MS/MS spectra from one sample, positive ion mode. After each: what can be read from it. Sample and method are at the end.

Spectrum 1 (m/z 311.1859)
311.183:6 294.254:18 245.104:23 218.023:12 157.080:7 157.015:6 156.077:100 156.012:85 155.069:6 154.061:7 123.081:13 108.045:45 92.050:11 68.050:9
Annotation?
Ion formula probably C17H27O5+. This spectrum alone may not be enough to confirm it. Retention time: 3.4 min.

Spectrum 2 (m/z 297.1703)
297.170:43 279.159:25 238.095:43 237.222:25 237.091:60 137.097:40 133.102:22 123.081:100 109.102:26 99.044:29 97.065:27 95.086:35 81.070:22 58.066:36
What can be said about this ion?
Likely formula C16H24O5 ([M+H]+, ion C16H25O5+). Retention time: 3.4 min.
Peak formulas, by exact mass: 81.070: C6H9+ | 95.086: C7H11+ | 97.065: C6H9O+ | 99.044: C5H7O2+ | 109.102: C8H13+ | 133.102: C10H13+ | 137.097: C9H13O+ | 279.159: C16H23O4+ | 297.170: C16H25O5+ (precursor)

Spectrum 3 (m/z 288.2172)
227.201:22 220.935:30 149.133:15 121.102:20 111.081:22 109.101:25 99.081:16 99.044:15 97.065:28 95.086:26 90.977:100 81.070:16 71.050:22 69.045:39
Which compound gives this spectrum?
Ion formula probably C15H30NO4+. Retention time: 3.5 min.
Peak formulas, by exact mass: 71.050: C4H7O+ | 81.070: C6H9+ | 95.086: C7H11+ | 97.065: C6H9O+ | 99.044: C5H7O2+ | 99.081: C6H11O+ | 109.101: C8H13+ | 111.081: C7H11O+ | 121.102: C9H13+ | 149.133: C11H17+ | 227.201: C14H27O2+

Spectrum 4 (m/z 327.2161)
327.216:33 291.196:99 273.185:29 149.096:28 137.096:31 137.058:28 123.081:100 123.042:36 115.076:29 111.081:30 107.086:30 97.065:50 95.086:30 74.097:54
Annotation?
Likely formula C18H30O5 ([M+H]+, ion C18H31O5+). Retention time: 3.5 min.
Peak formulas, by exact mass: 95.086: C7H11+ | 97.065: C6H9O+ | 107.086: C8H11+ | 111.081: C7H11O+ | 115.076: C6H11O2+ | 137.096: C9H13O+ | 149.096: C10H13O+ | 273.185: C18H25O2+ | 291.196: C18H27O3+ | 327.216: C18H31O5+ (precursor)

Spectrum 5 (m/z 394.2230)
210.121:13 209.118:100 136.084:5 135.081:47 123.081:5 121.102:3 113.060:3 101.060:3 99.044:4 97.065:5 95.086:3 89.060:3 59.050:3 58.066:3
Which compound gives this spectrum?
Tentatively Bisphenol A bis(2,3-dihydroxypropyl) ether, CC(C)(c1ccc(OCC(O)CO)cc1)c1ccc(OCC(O)CO)cc1 (C21H28O6, [M+NH4]+). Likely class: Benzene and substituted derivatives. Retention time: 3.5 min.
Structure candidates for C21H28O6 [M+NH4]+, most likely first: Bisphenol A bis(2,3-dihydroxypropyl) ether, CC(C)(c1ccc(OCC(O)CO)cc1)c1ccc(OCC(O)CO)cc1: 0.59 | CC(C)(c1ccccc1OCC(O)CO)c1ccccc1OCC(O)CO: 0.05 | something else: 0.36
Peak formulas, by exact mass: 97.065: C6H9O+ | 99.044: C5H7O2+ | 135.081: C9H11O+ | 209.118: C12H17O3+

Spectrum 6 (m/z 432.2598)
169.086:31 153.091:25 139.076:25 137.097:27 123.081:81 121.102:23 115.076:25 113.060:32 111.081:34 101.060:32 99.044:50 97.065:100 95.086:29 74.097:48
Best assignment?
Ion formula probably C21H38NO8+. Retention time: 3.6 min.
Peak formulas, by exact mass: 95.086: C7H11+ | 97.065: C6H9O+ | 99.044: C5H7O2+ | 101.060: C5H9O2+ | 111.081: C7H11O+ | 113.060: C6H9O2+ | 115.076: C6H11O2+ | 121.102: C9H13+ | 137.097: C9H13O+ | 139.076: C8H11O2+ | 153.091: C9H13O2+ | 169.086: C9H13O3+

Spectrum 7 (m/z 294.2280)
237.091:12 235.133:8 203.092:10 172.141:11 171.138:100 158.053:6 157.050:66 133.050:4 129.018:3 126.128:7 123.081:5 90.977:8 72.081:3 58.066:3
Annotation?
Likely formula C14H28O5 ([M+NH4]+, ion C14H32NO5+). Much of the strong signal is not assigned to this ion. Retention time: 3.6 min.

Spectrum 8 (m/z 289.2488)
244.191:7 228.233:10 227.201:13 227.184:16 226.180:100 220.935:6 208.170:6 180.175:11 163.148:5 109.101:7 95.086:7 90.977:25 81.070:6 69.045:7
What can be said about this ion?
Ion formula probably C15H33N2O3+. Retention time: 3.7 min.
Structure candidates for C15H29NO3 [M+NH4]+, most likely first: CCNC(=O)CCCCCCCCCCCC(=O)O (in silico): 0.04 | Gly-C13:0, CCCCCCCCCCCCC(=O)NCC(=O)O: 0.04 | CN(C)C(=O)CCCCCCCCCCCC(=O)O (in silico): 0.03 | something else: 0.89
Peak formulas, by exact mass: 69.045: C3H5N2+ | 81.070: C6H9+ | 95.086: C7H11+ | 109.101: C8H13+ | 163.148: C12H19+ | 180.175: C12H22N+ | 208.170: C13H22NO+ | 226.180: C13H24NO2+ | 227.201: C14H27O2+ | 228.233: C14H30NO+ | 244.191: C13H26NO3+

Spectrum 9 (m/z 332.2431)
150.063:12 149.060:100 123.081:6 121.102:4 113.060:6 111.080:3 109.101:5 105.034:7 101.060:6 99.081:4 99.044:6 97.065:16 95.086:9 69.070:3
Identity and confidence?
Ion formula probably C17H34NO5+. This ion alone may not settle the call. Retention time: 3.7 min.
Peak formulas, by exact mass: 95.086: C7H11+ | 97.065: C6H9O+ | 99.044: C5H7O2+ | 99.081: C6H11O+ | 101.060: C5H9O2+ | 105.034: C7H5O+ | 109.101: C8H13+ | 113.060: C6H9O2+ | 121.102: C9H13+ | 149.060: C9H9O2+

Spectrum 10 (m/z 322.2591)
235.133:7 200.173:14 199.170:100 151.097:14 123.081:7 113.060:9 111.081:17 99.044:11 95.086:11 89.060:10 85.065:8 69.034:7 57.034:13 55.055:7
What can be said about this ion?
Ion formula C16H36NO5+; adduct and structure open. Much of the strong signal is not assigned to this ion. Retention time: 3.7 min.

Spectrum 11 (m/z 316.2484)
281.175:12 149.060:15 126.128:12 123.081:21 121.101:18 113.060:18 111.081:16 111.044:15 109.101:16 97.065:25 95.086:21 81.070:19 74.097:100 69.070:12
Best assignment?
Ion formula probably C17H34NO4+. Retention time: 3.7 min.
Peak formulas, by exact mass: 69.070: C5H9+ | 81.070: C6H9+ | 95.086: C7H11+ | 97.065: C6H9O+ | 109.101: C8H13+ | 111.044: C6H7O2+ | 111.081: C7H11O+ | 113.060: C6H9O2+ | 121.101: C9H13+ | 149.060: C9H9O2+

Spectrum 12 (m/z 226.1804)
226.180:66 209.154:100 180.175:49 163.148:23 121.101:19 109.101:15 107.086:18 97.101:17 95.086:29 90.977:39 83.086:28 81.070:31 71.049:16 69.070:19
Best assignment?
Ion formula probably C13H24NO2+. Retention time: 3.7 min.
Peak formulas, by exact mass: 69.070: C5H9+ | 71.049: C4H7O+ | 81.070: C6H9+ | 83.086: C6H11+ | 95.086: C7H11+ | 97.101: C7H13+ | 107.086: C8H11+ | 109.101: C8H13+ | 121.101: C9H13+ | 163.148: C12H19+ | 180.175: C12H22N+ | 209.154: C13H21O2+ | 226.180: C13H24NO2+ (precursor)

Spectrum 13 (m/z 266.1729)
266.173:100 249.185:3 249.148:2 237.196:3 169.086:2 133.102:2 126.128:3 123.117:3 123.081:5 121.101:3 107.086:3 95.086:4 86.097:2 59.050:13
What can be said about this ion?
Small ions: 126.128 C8H16N+, 123.117 C9H15+, 95.086 C7H11+, 86.097 C5H12N+, 59.050 C3H7O+. Possible markers: 86.097 (leucine or isoleucine immonium). Formula: undetermined. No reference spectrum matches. Retention time: 3.7 min.

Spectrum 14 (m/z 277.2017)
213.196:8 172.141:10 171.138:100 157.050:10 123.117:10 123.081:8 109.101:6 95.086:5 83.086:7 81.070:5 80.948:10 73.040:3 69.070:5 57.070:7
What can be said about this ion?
Tentatively 2-[2-(2-hydroxyethoxy)ethoxy]ethyl octanoate, CCCCCCCC(=O)OCCOCCOCCO (C14H28O5, [M+H]+). Likely class: Fatty Acyls. Retention time: 3.8 min.
Structure candidates for C14H28O5 [M+H]+, most likely first: 2-[2-(2-hydroxyethoxy)ethoxy]ethyl octanoate, CCCCCCCC(=O)OCCOCCOCCO: 0.60 | something else: 0.40
Peak formulas, by exact mass: 57.070: C4H9+ | 69.070: C5H9+ | 81.070: C6H9+ | 83.086: C6H11+ | 95.086: C7H11+ | 109.101: C8H13+ | 123.117: C9H15+ | 171.138: C10H19O2+

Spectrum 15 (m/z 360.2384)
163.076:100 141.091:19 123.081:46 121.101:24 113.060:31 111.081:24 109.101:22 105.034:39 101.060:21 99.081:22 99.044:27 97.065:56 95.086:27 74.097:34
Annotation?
Ion formula probably C18H34NO6+. This scan alone may not settle the call. Retention time: 3.8 min.
Peak formulas, by exact mass: 95.086: C7H11+ | 97.065: C6H9O+ | 99.044: C5H7O2+ | 99.081: C6H11O+ | 101.060: C5H9O2+ | 105.034: C7H5O+ | 109.101: C8H13+ | 111.081: C7H11O+ | 113.060: C6H9O2+ | 121.101: C9H13+ | 141.091: C8H13O2+ | 163.076: C10H11O2+

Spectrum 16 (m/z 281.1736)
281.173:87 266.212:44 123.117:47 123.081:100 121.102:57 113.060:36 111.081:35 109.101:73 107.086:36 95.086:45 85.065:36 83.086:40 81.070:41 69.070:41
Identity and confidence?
Small ions: 123.117 C9H15+, 121.102 C9H13+, 113.060 C6H9O2+, 111.081 C7H11O+, 109.101 C8H13+, 107.086 C8H11+, 95.086 C7H11+, 85.065 C5H9O+, 83.086 C6H11+, 81.070 C6H9+, 69.070 C5H9+. Formula: undetermined. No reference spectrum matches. Retention time: 3.8 min.

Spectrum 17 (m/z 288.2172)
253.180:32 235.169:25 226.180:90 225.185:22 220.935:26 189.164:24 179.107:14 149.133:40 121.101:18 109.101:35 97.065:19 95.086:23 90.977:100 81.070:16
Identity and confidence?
Ion formula C15H30NO4+; adduct and structure open. Retention time: 3.9 min.
Peak formulas, by exact mass: 81.070: C6H9+ | 95.086: C7H11+ | 97.065: C6H9O+ | 109.101: C8H13+ | 121.101: C9H13+ | 149.133: C11H17+ | 189.164: C14H21+ | 225.185: C14H25O2+ | 226.180: C13H24NO2+ | 235.169: C15H23O2+ | 253.180: C15H25O3+

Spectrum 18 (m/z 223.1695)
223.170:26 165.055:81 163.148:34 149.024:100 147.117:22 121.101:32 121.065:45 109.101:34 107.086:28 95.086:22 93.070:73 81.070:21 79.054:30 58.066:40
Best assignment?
Likely formula C14H22O2 ([M+H]+, ion C14H23O2+). Retention time: 3.9 min.
Peak formulas, by exact mass: 79.054: C6H7+ | 81.070: C6H9+ | 93.070: C7H9+ | 95.086: C7H11+ | 107.086: C8H11+ | 109.101: C8H13+ | 121.065: C8H9O+ | 121.101: C9H13+ | 147.117: C11H15+ | 163.148: C12H19+ | 223.170: C14H23O2+ (precursor)

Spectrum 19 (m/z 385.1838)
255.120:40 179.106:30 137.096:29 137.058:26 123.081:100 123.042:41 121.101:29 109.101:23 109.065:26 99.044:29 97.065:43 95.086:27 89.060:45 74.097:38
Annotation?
Small ions: 137.096 C9H13O+, 121.101 C9H13+, 109.101 C8H13+, 109.065 C7H9O+, 99.044 C5H7O2+, 97.065 C6H9O+, 95.086 C7H11+, 89.060 C4H9O2+, 74.097 C4H12N+. Possible markers: 89.060 (polyethylene glycol unit). Formula: undetermined. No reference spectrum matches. Retention time: 3.9 min.

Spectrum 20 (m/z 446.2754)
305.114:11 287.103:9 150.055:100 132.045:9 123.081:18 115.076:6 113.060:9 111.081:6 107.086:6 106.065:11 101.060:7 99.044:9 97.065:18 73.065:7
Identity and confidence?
Ion formula probably C22H40NO8+. Retention time: 3.9 min.
Peak formulas, by exact mass: 73.065: C4H9O+ | 97.065: C6H9O+ | 99.044: C5H7O2+ | 101.060: C5H9O2+ | 106.065: C7H8N+ | 107.086: C8H11+ | 111.081: C7H11O+ | 113.060: C6H9O2+ | 115.076: C6H11O2+ | 132.045: C8H6NO+ | 150.055: C8H8NO2+

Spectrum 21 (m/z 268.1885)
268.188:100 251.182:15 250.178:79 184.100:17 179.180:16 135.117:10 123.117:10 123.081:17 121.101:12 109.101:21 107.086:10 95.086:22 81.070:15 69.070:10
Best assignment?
Precursor loses H2O to 250.178. Small ions: 69.070 C5H9+. Ranked ion formulas (unconfirmed): C13H27NNaO3+, score 0.36. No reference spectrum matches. Retention time: 4.0 min.

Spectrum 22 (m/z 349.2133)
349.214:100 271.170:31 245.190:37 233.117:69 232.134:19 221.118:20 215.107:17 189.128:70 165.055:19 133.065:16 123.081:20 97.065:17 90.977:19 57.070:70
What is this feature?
Likely formula C19H28N2O4 ([M+H]+, ion C19H29N2O4+). Retention time: 4.0 min.
Peak formulas, by exact mass: 57.070: C4H9+ | 97.065: C6H9O+ | 133.065: C9H9O+ | 165.055: C9H9O3+ | 189.128: C13H17O+ | 215.107: C14H15O2+ | 221.118: C13H17O3+ | 232.134: C14H18NO2+ | 233.117: C14H17O3+ | 245.190: C17H25O+ | 271.170: C18H23O2+ | 349.214: C19H29N2O4+ (precursor)

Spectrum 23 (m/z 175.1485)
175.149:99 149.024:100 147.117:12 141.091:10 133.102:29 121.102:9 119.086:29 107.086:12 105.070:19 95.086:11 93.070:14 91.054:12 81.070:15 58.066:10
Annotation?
Ion formula C13H19+; adduct and structure open. This scan alone may not settle the call. Retention time: 4.0 min.
Peak formulas, by exact mass: 81.070: C6H9+ | 91.054: C7H7+ | 93.070: C7H9+ | 95.086: C7H11+ | 105.070: C8H9+ | 107.086: C8H11+ | 119.086: C9H11+ | 121.102: C9H13+ | 133.102: C10H13+ | 147.117: C11H15+ | 175.149: C13H19+ (precursor)

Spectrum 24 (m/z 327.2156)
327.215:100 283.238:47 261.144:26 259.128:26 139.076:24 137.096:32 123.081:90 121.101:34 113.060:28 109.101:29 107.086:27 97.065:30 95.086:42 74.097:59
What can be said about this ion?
Ion formula probably C16H32NaO5+. This ion alone may not settle the call. Retention time: 4.0 min.
Peak formulas, by exact mass: 95.086: C7H11+ | 97.065: C6H9O+ | 107.086: C8H11+ | 109.101: C8H13+ | 113.060: C6H9O2+ | 121.101: C9H13+ | 137.096: C9H13O+ | 139.076: C8H11O2+ | 327.215: C16H32NaO5+ (precursor)

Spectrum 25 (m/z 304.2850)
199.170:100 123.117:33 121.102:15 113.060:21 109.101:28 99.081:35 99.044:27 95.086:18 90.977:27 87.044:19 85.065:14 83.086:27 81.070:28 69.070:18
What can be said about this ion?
Ion formula probably C17H38NO3+. This ion alone may not settle the call. Retention time: 4.0 min.
Peak formulas, by exact mass: 69.070: C5H9+ | 81.070: C6H9+ | 83.086: C6H11+ | 85.065: C5H9O+ | 87.044: C4H7O2+ | 95.086: C7H11+ | 99.044: C5H7O2+ | 99.081: C6H11O+ | 109.101: C8H13+ | 113.060: C6H9O2+ | 121.102: C9H13+ | 123.117: C9H15+

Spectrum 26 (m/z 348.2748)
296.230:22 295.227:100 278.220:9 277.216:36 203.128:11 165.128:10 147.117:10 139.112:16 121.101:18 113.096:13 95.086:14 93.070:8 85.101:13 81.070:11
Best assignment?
A weak lead: FA 18:1;O3, C18H34O5, [M+NH4]+. Retention time: 4.1 min.
Peak formulas, by exact mass: 81.070: C6H9+ | 85.101: C6H13+ | 93.070: C7H9+ | 95.086: C7H11+ | 113.096: C7H13O+ | 121.101: C9H13+ | 139.112: C9H15O+ | 147.117: C11H15+ | 165.128: C11H17O+ | 203.128: C10H19O4+ | 277.216: C18H29O2+ | 295.227: C18H31O3+

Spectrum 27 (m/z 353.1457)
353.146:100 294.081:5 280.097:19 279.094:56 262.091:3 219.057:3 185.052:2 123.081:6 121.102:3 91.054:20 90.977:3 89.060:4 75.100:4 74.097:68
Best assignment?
Ion formula probably C25H22P+. This scan alone may not settle the call. Retention time: 4.1 min.

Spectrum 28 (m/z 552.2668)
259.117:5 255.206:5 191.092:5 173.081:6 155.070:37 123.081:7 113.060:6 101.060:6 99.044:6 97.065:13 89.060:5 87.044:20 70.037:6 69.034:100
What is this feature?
[M+NH4]+ of C24H38O13, probably CC(O)CC(=O)OC(C)CC(=O)OC(C)CC(=O)OC(C)CC(=O)OC(C)CC(=O)OC(C)CC(=O)O. Likely class: Carboxylic acids and derivatives. Retention time: 4.1 min.
Structure candidates for C24H38O13 [M+NH4]+, most likely first: CC(O)CC(=O)OC(C)CC(=O)OC(C)CC(=O)OC(C)CC(=O)OC(C)CC(=O)OC(C)CC(=O)O: 0.75 | something else: 0.25
Peak formulas, by exact mass: 69.034: C4H5O+ | 87.044: C4H7O2+ | 89.060: C4H9O2+ | 97.065: C6H9O+ | 99.044: C5H7O2+ | 101.060: C5H9O2+ | 113.060: C6H9O2+ | 155.070: C8H11O3+ | 173.081: C8H13O4+ | 191.092: C8H15O5+ | 259.117: C12H19O6+

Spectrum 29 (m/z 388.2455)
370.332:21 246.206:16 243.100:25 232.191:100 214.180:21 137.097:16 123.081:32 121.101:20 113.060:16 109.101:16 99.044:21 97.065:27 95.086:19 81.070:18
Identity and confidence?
Small ions: 137.097 C9H13O+, 121.101 C9H13+, 113.060 C6H9O2+, 109.101 C8H13+, 99.044 C5H7O2+, 97.065 C6H9O+, 95.086 C7H11+, 81.070 C6H9+. Formula: undetermined. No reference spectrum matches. Retention time: 4.1 min.

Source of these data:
MS platform: Q Exactive
Run type: blank
Study: U19 T1000 Serum Untargeted Metabolomics
Accession: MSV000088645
